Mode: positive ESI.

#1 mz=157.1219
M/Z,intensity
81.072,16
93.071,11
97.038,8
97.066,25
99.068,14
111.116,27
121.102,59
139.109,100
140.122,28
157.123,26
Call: Ion C9H17O2+, likely [M+H]+ of C9H16O2; structure open. Eluted at 190 s.

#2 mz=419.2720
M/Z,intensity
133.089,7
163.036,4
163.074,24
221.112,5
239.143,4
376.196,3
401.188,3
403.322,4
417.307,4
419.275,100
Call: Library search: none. No confident formula. Eluted at 388 s.

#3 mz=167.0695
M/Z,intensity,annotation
105.004,6,
105.032,100,C7H5O+
106.041,15,
121.101,6,
123.106,6,
127.115,7,
143.996,6,
145.001,7,
151.084,6,
167.068,14,precursor
Call: [M+H]+ of C9H10O3; best candidate, uncertain: 2-Hydroxyethyl benzoate, O=C(OCCO)c1ccccc1. This scan alone may not settle the call. Eluted at 179 s.
Possible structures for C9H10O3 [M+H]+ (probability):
2-Hydroxyethyl benzoate, O=C(OCCO)c1ccccc1 (62%)
2-phenyl-1,3-dioxolan-2-ol, OC1(c2ccccc2)OCCO1 (3%)
something else (35%)

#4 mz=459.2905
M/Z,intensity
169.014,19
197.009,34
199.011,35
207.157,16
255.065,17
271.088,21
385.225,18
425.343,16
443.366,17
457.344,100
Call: Ion formula probably C24H43O8+. This scan alone may not settle the call. Some main peaks are unassigned, so the spectrum may be mixed. Eluted at 448 s.

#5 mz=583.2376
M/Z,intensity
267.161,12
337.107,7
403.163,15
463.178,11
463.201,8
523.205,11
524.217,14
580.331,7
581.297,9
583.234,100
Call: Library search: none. Ranked ion formulas (unconfirmed): C26H39N4O9S+ 0.09. Eluted at 269 s.

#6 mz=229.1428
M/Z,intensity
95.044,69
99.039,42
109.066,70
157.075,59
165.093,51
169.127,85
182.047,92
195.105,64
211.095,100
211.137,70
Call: Ion formula probably C12H21O4+. This scan alone may not settle the call. Some main peaks are unassigned, so the spectrum may be mixed. Eluted at 141 s.

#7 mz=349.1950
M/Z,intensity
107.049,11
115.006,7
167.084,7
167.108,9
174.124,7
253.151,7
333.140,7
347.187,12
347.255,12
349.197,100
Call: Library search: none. No confident formula. Eluted at 217 s.

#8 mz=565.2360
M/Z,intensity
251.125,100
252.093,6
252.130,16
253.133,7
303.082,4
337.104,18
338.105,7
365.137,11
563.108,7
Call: Ion formula probably C30H38NaO9+. Eluted at 138 s.

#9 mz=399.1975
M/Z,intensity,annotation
167.075,4,
211.026,4,
211.093,100,C9H16NaO4+
212.100,13,
397.204,6,
399.193,6,
Call: Ion formula probably C18H32NaO8+. Eluted at 186 s.

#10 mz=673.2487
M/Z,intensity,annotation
151.040,5,C8H7O3+
177.081,6,
181.049,100,C9H9O4+
182.049,8,
199.066,4,
313.094,6,C14H17O8+
325.093,5,C15H17O8+
331.152,13,C19H23O5+
343.097,24,C22H15O4+
343.153,6,C20H23O5+
Call: Ion C34H41O14+, likely [M+H]+ of C34H40O14; structure open. Class: Tannins. This scan alone may not settle the call. Eluted at 210 s.

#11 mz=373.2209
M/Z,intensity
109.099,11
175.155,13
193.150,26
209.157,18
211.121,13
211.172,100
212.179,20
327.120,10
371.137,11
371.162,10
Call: Ion formula C19H33O7+; adduct and structure open. This scan alone may not settle the call. Some main peaks are unassigned, so the spectrum may be mixed. Eluted at 178 s.

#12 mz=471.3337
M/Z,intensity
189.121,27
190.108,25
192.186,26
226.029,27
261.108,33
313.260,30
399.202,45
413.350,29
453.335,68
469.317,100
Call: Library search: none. No confident formula. Eluted at 439 s.

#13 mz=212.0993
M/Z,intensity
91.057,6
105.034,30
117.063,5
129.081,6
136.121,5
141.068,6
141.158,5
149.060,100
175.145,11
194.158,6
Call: [M+H]+ of C11H14O4, probably 2-(2-Hydroxyethoxy)ethyl benzoate, O=C(OCCOCCO)c1ccccc1. Class: Benzene and substituted derivatives. The selected precursor is its M+1 isotope peak. Eluted at 231 s.

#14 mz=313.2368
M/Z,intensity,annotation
105.035,10,
125.097,9,C8H13O+
149.018,9,
149.060,100,C9H9O2+
173.117,20,C9H17O3+
277.178,7,
277.208,18,
279.203,7,
295.229,97,C18H31O3+
296.227,24,
Call: Ion C18H33O4+, likely [M+H]+ of C18H32O4; structure open. Eluted at 316 s.

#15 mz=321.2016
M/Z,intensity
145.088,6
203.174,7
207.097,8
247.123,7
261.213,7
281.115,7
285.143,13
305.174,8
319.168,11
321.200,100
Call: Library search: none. No confident formula. Eluted at 316 s.

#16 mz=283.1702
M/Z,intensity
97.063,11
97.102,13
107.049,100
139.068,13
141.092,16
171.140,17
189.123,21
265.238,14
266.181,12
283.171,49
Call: Ion formula probably C19H23O2+. This scan alone may not settle the call. Eluted at 215 s.

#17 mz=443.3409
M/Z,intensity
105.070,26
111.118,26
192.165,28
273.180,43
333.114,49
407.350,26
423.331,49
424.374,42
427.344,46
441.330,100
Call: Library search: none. No confident formula. By mass alone: 111.118 C8H15+. Eluted at 440 s.

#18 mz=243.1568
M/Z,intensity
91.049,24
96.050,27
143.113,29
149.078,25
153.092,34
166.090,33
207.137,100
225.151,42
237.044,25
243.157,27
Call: Ion formula probably C13H23O4+. This scan alone may not settle the call. Some main peaks are unassigned, so the spectrum may be mixed. Eluted at 148 s.

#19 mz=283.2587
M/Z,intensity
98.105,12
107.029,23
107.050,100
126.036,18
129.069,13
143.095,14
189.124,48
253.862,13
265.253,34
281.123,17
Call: Ion formula probably C18H35O2+. This scan alone may not settle the call. Eluted at 215 s.

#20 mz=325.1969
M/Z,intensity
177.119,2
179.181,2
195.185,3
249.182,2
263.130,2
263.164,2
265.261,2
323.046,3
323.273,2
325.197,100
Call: Ion formula C16H30NaO5+; adduct and structure open. Another ion of the same compound would help confirm this. Eluted at 406 s.

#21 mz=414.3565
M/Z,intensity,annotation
97.070,11,
104.069,100,C4H10NO2+
213.152,11,
275.275,20,
293.272,16,
311.311,18,
395.338,13,
396.345,36,C24H46NO3+
397.351,24,
414.355,93,precursor
Call: Ion formula probably C24H48NO4+. Eluted at 445 s.

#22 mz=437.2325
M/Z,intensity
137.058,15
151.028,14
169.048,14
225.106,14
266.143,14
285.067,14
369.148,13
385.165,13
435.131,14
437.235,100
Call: Ion formula probably C18H38NaO10+. Another ion of the same compound would help confirm this. Some main peaks are unassigned, so the spectrum may be mixed. Eluted at 155 s.

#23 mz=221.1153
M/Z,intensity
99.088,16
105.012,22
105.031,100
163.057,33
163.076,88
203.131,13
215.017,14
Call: Ion formula C13H17O3+; adduct and structure open. This scan alone may not settle the call. Some main peaks are unassigned, so the spectrum may be mixed. Eluted at 370 s.

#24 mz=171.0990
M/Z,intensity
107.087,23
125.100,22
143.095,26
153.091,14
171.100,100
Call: Ion formula probably C9H15O3+. This scan alone may not settle the call. Eluted at 128 s.

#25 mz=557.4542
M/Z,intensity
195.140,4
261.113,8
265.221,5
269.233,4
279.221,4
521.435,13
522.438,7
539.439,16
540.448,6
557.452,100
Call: Ion formula probably C36H61O4+. Another ion of the same compound would help confirm this. Eluted at 354 s.

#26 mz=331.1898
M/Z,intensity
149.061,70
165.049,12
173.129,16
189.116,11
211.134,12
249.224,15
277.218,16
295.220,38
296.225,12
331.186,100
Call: Ion formula probably C20H27O4+. Eluted at 315 s.

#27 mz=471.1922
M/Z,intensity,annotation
87.042,14,C4H7O2+
105.036,11,
189.108,11,
191.105,14,
200.946,11,
233.078,41,
261.107,100,C13H18NaO4+
262.105,15,
263.075,14,
319.120,13,C17H19O6+
Call: Ion formula probably C24H32NaO8+. This scan alone may not settle the call. Eluted at 261 s.

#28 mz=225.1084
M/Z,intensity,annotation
109.099,11,
111.118,10,C8H15+
114.066,11,
147.122,10,
179.982,7,
207.081,9,
225.111,100,precursor
Call: Ion formula probably C10H18NaO4+. This scan alone may not settle the call. Eluted at 106 s.

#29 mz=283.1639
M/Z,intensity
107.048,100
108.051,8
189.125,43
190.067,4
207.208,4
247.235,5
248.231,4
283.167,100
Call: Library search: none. Ranked ion formulas (unconfirmed): C14H23N2O4+ 0.21. Eluted at 260 s.

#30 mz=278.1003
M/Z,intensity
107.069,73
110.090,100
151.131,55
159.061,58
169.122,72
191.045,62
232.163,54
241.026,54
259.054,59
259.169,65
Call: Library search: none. No confident formula. By mass alone: 107.069 C4H11O3+. Eluted at 203 s.

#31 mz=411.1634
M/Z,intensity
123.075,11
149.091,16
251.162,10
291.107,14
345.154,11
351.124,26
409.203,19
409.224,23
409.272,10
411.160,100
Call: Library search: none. No confident formula. By mass alone: 149.091 C5H13N2O3+. Eluted at 234 s.

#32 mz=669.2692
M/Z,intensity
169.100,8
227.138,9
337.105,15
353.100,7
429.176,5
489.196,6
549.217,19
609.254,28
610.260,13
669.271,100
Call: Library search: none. Ranked ion formulas (unconfirmed): C27H45N2O17+ 0.08. Losses from the precursor: C2H4O2 to 609.254. Eluted at 284 s.

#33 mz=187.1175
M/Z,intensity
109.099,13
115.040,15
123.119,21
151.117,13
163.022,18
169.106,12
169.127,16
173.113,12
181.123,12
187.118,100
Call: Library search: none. No confident formula. Losses from the precursor: H2O to 169.106. By mass alone: 123.119 C9H15+. Eluted at 255 s.

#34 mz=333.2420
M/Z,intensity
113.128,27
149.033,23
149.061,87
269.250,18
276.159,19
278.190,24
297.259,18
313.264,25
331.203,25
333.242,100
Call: Ion formula probably C21H33O3+. This scan alone may not settle the call. Eluted at 440 s.

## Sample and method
Source given for the study: environmental samples
Instrument: maXis
Method: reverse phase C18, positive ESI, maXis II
Material: soil swab near human cadaver
Setting: temperate forest facility
Treatment: cadaver decomposition
Data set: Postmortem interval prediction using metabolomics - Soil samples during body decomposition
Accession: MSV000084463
